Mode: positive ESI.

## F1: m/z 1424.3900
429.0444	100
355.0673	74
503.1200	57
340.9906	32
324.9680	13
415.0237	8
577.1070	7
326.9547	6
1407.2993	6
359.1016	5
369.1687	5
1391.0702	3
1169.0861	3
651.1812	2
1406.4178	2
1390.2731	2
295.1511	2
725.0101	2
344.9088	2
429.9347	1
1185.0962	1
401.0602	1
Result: Reads as siloxane background ion. This scan alone may not settle the call. RT = 1598 s

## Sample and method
Mass spectrometer: LTQ Velos ETD
Sample metadata: method: LC-MS/MS lipidomics, positive mode; run type: pooled QC
Study: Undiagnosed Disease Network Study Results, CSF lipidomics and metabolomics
